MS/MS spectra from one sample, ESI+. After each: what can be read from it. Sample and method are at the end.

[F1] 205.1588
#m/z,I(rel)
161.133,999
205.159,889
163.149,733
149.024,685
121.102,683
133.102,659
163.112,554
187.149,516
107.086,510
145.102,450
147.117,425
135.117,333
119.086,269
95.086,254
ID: Fragments with one fitting formula: 163.112 C11H15O+, 119.086 C9H11+, 107.086 C8H11+, 95.086 C7H11+. Elutes at 366 s.

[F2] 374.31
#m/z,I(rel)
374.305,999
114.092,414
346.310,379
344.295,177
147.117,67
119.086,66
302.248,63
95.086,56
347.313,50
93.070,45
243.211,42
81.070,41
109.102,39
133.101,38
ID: Fragments with one fitting formula: 119.086 C9H11+, 114.092 C6H12NO+, 109.102 C8H13+, 95.086 C7H11+, 93.070 C7H9+, 81.070 C6H9+. Elutes at 373 s.

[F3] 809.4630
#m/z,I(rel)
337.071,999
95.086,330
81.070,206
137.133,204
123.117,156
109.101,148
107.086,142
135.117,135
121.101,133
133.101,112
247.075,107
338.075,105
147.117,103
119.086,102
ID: Fragments with one fitting formula: 137.133 C10H17+, 119.086 C9H11+, 109.101 C8H13+, 107.086 C8H11+, 95.086 C7H11+, 81.070 C6H9+. Elutes at 373 s.

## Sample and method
Species: Euphorbiaceae
Mass spectrometer: Q-Exactive Plus
Study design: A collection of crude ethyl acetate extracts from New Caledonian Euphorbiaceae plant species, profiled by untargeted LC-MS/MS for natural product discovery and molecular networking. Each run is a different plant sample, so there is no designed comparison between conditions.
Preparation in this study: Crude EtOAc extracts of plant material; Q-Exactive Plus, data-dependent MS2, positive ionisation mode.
Sample metadata: setting: New Caledonia; extract: ethyl acetate; method: Q-Exactive Plus, ddMS2, positive mode; material: plant crude extract
Study: New Caledonian Euphorbiaceae part1
MassIVE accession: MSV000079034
